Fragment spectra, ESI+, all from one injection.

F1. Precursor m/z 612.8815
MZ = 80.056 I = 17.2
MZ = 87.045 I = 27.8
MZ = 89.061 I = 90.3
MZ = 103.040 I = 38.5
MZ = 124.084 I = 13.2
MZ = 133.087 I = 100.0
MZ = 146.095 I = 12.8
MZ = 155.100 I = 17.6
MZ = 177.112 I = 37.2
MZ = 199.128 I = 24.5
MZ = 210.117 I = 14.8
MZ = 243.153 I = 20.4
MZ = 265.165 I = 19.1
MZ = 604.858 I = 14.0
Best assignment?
Small ions: 89.061 C4H9O2+, 87.045 C4H7O2+. Possible markers: 89.061 (polyethylene glycol unit). It comes off at 3.6 min.

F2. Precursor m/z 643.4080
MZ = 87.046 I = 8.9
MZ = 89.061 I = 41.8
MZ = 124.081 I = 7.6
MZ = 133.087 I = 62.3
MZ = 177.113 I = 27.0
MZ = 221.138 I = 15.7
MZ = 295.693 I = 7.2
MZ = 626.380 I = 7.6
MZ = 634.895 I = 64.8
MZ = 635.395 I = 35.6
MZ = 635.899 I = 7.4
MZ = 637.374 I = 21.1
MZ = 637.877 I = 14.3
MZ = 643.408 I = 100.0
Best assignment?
Small ions: 89.061 C4H9O2+, 87.046 C4H7O2+. Possible markers: 89.061 (polyethylene glycol unit). It comes off at 3.6 min.

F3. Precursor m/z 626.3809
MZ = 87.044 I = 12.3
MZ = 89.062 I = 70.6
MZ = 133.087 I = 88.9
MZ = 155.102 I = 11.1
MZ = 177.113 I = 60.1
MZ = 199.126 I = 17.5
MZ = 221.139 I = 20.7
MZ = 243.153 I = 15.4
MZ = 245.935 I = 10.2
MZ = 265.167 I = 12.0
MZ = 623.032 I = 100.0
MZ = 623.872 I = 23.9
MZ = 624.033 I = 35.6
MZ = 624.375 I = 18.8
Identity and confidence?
Small ions: 89.062 C4H9O2+, 87.044 C4H7O2+. Possible markers: 89.062 (polyethylene glycol unit). It comes off at 3.7 min.

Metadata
Species: Homo sapiens
Mass spectrometer: maXis
Study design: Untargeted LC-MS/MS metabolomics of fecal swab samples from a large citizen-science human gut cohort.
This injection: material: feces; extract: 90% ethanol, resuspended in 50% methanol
Study: AmericanGut3K dataset
